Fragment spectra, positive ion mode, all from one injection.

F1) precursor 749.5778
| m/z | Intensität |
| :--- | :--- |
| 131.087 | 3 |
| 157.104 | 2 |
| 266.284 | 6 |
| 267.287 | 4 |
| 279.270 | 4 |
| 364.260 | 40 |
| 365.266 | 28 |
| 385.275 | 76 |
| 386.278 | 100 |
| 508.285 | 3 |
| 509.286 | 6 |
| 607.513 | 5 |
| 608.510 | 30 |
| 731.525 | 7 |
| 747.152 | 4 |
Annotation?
Tentative formulas, best first: C40H82N2O8P+ (score 0.10, explains 76%). It comes off at 6.6 min.

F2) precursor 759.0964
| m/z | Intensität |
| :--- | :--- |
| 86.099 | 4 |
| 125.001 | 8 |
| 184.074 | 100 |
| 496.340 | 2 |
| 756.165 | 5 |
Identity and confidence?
Tentative formulas, best first: C35H28KO17+ (score 0.13, explains 68%). It comes off at 6.2 min.

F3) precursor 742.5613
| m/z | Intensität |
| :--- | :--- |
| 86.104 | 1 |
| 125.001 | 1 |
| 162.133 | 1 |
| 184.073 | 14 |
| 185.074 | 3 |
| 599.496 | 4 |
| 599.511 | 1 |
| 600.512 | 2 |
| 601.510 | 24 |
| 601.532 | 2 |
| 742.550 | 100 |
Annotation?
Tentative composition C42H79NO7P+. What was isolated is the M+2 isotope of that ion. Estimated probability 0.74. It comes off at 6.0 min.

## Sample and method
Species: Homo sapiens
Sample: material: plasma; method: QTOF positive mode
Project: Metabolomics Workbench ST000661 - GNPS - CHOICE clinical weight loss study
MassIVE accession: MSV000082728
